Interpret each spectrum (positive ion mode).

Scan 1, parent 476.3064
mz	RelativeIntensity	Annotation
133.0855	100	C6H13O3+ (piece *CCOCCOCCO)
177.1114	15	C8H17O4+ (piece *CCOCCOCCOCCO)
100.1118	14
356.1921	5
131.0698	4	C6H11O3+
215.1265	2
132.1015	2
113.0599	2
Annotation: Likely decaethylene glycol, OCCOCCOCCOCCOCCOCCOCCOCCOCCOCCO (C20H42O11, [M+NH4]+). Class: Organooxygen compounds. Confidence 0.74. Elutes at 229 s.
Candidates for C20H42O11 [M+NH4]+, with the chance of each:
decaethylene glycol, OCCOCCOCCOCCOCCOCCOCCOCCOCCOCCO 74%
not listed 26%

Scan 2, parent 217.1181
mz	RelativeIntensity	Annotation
217.1179	100	C9H17N2O4+ (precursor)
155.0697	36	C8H11O3+ (loss of CH6N2O)
138.0909	29	C8H12NO+ (loss of CH5NO3)
98.0598	24	C5H8NO+
173.0803	24	C8H13O4+ (loss of CH4N2)
172.0962	23	C8H14NO3+ (loss of CH3NO)
175.1113	14
158.0118	13
111.0436	11	C6H7O2+
123.0800	11	C8H11O+ (loss of CH6N2O3)
98.9754	8
199.1105	7
189.1269	7
111.0673	6
171.1163	6
189.0907	5
159.1163	5
157.1003	4
Annotation: Best ion formula, uncertain: C9H17N2O4+. Confidence 0.51. Elutes at 237 s.

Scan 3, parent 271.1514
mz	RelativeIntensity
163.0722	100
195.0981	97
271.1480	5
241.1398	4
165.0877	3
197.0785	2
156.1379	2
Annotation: No formula scored well. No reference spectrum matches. Elutes at 239 s.

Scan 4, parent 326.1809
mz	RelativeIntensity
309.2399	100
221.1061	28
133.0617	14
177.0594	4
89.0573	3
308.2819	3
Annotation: Composition C13H28NO8+; not identified further. This scan alone may not settle the call. Some main peaks are unassigned, so the spectrum may be mixed. Elutes at 241 s.

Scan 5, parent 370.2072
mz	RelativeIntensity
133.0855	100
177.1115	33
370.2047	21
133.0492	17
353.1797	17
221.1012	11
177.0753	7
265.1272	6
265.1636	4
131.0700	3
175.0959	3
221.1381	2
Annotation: Losses from the precursor: NH3 to 353.1797. Ranked ion formulas (unconfirmed): C15H32NO9+, score 0.89. Top candidate: [M+NH4]+ of C15H28O9. If C15H32NO9+: fragment formulas: 353.1797 C15H29O9+, 265.1272 C11H21O7+, 221.1012 C9H17O6+, 177.1115 C8H17O4+, 177.0753 C7H13O5+, 133.0855 C6H13O3+, 133.0492 C5H9O4+. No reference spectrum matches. Elutes at 249 s.

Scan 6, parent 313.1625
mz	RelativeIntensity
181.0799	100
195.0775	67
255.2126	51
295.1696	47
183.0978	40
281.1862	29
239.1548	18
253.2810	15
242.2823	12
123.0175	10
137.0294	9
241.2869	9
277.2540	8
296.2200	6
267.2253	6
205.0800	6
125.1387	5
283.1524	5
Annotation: Best ion formula, uncertain: C14H26NaO6+. This scan alone may not settle the call. Some main peaks are unassigned, so the spectrum may be mixed. Elutes at 254 s.

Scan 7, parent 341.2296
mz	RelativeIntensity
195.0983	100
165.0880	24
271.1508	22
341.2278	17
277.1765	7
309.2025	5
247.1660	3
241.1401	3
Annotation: Ranked ion formulas (unconfirmed): C17H34NaO5+, score 0.13. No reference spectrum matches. Elutes at 256 s.

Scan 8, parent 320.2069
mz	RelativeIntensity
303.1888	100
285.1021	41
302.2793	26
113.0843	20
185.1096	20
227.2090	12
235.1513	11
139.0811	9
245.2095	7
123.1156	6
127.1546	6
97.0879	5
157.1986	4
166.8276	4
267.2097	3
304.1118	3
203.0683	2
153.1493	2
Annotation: Composition C15H30NO6+; not identified further. This scan alone may not settle the call. Some main peaks are unassigned, so the spectrum may be mixed. Elutes at 259 s.

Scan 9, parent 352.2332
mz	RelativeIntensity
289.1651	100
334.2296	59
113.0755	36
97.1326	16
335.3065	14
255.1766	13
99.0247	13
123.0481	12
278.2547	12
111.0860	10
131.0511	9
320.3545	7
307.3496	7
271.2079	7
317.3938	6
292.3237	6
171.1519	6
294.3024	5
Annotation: Composition C16H34NO7+; not identified further. This scan alone may not settle the call. Some main peaks are unassigned, so the spectrum may be mixed. Elutes at 264 s.

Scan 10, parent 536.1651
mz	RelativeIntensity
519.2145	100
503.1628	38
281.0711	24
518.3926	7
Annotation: Likely siloxane background ion. This scan alone may not settle the call. Confidence 0.93. Elutes at 268 s.

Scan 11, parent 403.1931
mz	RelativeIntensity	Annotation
255.1193	100	C11H20NaO5+
123.0413	87	C5H8NaO2+
197.0776	79	C8H14NaO4+
137.0568	52	C6H10NaO2+
181.0829	42	C8H14NaO3+
183.0622	41	C7H12NaO4+
195.0984	40	C9H16NaO3+
197.1141	39	C9H18NaO3+
329.1563	38	C14H26NaO7+ (loss of C3H6O2)
139.0724	24	C6H12NaO2+
211.0932	22	C9H16NaO4+
271.1129	22	C11H20NaO6+
271.1504	21	C12H24NaO5+
211.1295	16	C10H20NaO3+
138.0647	11
151.0723	11	C7H12NaO2+
255.1561	11	C12H24NaO4+
313.1611	11	C14H26NaO6+ (loss of C3H6O3)
Annotation: Ion C17H32NaO9+, likely [M+Na]+ of C17H32O9; structure open. Confidence 0.77. Elutes at 270 s.

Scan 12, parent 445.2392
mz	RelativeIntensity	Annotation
445.2383	100	C20H38NaO9+ (precursor)
195.0983	54	C9H16NaO3+
253.1401	52	C12H22NaO4+
371.2029	41	C17H32NaO7+ (loss of C3H6O2)
181.0828	38	C8H14NaO3+
313.1612	30	C14H26NaO6+
239.1244	21	C11H20NaO4+
311.1816	16	C15H28NaO5+
183.0620	15	C7H12NaO4+
137.0567	14	C6H10NaO2+
123.0412	12	C5H8NaO2+
237.1451	10	C12H22NaO3+
139.0724	9	C6H12NaO2+
255.1194	9	C11H20NaO5+
297.1661	8	C14H26NaO5+
359.0275	8
313.1963	7	C15H30NaO5+
385.2541	7
Annotation: Best ion formula, uncertain: C20H38NaO9+. Confidence 0.69. Elutes at 278 s.

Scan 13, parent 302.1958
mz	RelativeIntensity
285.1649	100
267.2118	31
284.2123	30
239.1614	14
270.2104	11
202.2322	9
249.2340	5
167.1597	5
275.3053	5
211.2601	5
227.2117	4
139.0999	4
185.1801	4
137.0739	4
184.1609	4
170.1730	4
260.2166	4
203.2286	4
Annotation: Best ion formula, uncertain: C15H28NO5+. This scan alone may not settle the call. Elutes at 280 s.

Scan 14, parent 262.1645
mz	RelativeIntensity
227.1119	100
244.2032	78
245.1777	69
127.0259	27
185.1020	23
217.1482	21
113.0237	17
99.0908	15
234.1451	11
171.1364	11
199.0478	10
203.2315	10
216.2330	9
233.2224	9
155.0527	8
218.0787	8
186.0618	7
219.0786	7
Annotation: Fragments with one fitting formula: 99.0908 C5H11N2+. No formula scored well. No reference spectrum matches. Elutes at 285 s.

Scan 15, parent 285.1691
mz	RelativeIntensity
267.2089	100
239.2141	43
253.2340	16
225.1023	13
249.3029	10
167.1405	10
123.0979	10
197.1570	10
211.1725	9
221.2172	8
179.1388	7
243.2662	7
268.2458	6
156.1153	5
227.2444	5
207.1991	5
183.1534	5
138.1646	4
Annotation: Best ion formula, uncertain: C15H25O5+. This scan alone may not settle the call. Some main peaks are unassigned, so the spectrum may be mixed. Elutes at 287 s.

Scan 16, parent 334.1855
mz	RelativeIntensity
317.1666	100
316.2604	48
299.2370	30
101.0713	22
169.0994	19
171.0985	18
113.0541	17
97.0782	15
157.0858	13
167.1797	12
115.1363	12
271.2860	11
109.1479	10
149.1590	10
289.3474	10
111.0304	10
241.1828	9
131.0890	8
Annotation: Fragments with one fitting formula: 167.1797 C12H23+, 101.0713 C4H9N2O+. No formula scored well. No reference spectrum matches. Elutes at 291 s.

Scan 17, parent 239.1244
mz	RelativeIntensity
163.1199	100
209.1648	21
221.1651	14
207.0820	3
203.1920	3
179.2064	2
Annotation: Ranked ion formulas (unconfirmed): C8H19N2O6+, score 0.15. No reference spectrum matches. Elutes at 301 s.

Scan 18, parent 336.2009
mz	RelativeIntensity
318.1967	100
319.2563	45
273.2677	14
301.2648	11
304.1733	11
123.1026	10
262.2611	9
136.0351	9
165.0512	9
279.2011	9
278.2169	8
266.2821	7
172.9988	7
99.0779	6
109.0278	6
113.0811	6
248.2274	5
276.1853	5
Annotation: Losses from the precursor: CH4O to 304.1733. Fragments with one fitting formula: 113.0811 C4H9N4+. No formula scored well. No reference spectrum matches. Elutes at 302 s.

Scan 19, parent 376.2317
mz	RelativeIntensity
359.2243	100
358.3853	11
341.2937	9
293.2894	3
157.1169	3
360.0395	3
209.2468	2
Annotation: Best ion formula, uncertain: C18H34NO7+. This scan alone may not settle the call. Some main peaks are unassigned, so the spectrum may be mixed. Elutes at 314 s.

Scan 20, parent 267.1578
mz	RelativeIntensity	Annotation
267.1572	100	C15H23O4+ (precursor)
169.0853	32	C9H13O3+ (loss of C6H10O)
123.0801	17	C8H11O+
221.1518	14	C14H21O2+ (loss of CH2O2)
249.1472	8	C15H21O3+ (loss of H2O)
121.1008	8	C9H13+
209.1166	8	C12H17O3+ (loss of C3H6O)
125.0957	7	C8H13O+
151.0729	6
109.0645	6	C7H9O+
197.0786	6
203.1423	6	C14H19O+ (loss of CH2O2 + H2O)
249.1833	5
163.1112	4	C11H15O+
231.1368	4	C15H19O2+ (loss of 2 H2O)
139.0748	4	C8H11O2+
235.0957	4
154.1220	4
Annotation: Ion C15H23O4+, likely [M+H]+ of C15H22O4; structure open. Confidence 0.87. Elutes at 320 s.

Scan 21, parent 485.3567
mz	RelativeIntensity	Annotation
485.3565	100	C26H49N2O6+ (precursor)
102.0912	22	C5H12NO+
302.1955	11	C15H28NO5+ (piece *OC(=O)CCC(=O)OC1CC(C)(C)N(CCO)C(C)(C)C1)
184.1689	4	C11H22NO+ (piece *C1CC(C)(C)N(CCO)C(C)(C)C1)
128.1067	1	C7H14NO+
123.1166	1	C9H15+
424.3037	1
353.1925	1
195.0984	1
181.0831	1
411.2342	1
Annotation: Likely CC1(C)CC(OC(=O)CCC(=O)OC2CC(C)(C)N(CCO)C(C)(C)C2)CC(C)(C)N1CCO (C26H48N2O6, [M+H]+). Class: Piperidines. Confidence 0.71. Elutes at 326 s.
Candidates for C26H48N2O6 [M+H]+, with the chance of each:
CC1(C)CC(OC(=O)CCC(=O)OC2CC(C)(C)N(CCO)C(C)(C)C2)CC(C)(C)N1CCO 71%
CCON1C(C)(C)CC(OC(=O)CCC(=O)OC2CC(C)(C)N(OCC)C(C)(C)C2)CC1(C)C 4%
not listed 25%

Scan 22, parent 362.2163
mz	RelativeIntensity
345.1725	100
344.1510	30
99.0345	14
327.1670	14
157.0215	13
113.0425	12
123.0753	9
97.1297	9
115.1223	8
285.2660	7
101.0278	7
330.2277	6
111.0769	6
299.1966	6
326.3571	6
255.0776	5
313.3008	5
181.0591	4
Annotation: Composition C17H32NO7+; not identified further. This scan alone may not settle the call. Some main peaks are unassigned, so the spectrum may be mixed. Elutes at 328 s.

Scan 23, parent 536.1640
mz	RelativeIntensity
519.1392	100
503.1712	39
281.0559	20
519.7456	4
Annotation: Likely siloxane background ion. This scan alone may not settle the call. Confidence 0.93. Elutes at 334 s.

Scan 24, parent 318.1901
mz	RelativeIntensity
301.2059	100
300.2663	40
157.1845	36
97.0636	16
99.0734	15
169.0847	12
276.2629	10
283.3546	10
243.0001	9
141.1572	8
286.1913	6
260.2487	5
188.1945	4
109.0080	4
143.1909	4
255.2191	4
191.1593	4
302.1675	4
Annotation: Composition C15H28NO6+; not identified further. This scan alone may not settle the call. Some main peaks are unassigned, so the spectrum may be mixed. Elutes at 343 s.

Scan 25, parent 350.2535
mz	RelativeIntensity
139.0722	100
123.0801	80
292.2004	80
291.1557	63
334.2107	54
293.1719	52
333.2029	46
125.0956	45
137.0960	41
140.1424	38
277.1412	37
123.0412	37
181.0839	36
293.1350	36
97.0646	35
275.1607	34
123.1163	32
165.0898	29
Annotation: Fragments with one fitting formula: 140.1424 C9H18N+, 123.1163 C9H15+. No formula scored well. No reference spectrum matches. Elutes at 344 s.

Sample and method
Sample origin: Homo sapiens
Mass spectrometer: LTQ Orbitrap Velos
Preparation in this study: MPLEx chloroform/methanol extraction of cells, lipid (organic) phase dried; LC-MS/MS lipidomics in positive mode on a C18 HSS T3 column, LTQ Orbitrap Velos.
This injection: treatment: mock infection (control); time: 12 h; material: primary lung fibroblasts; method: lipidomics LC-MS/MS, HSST3 column, positive mode
Study: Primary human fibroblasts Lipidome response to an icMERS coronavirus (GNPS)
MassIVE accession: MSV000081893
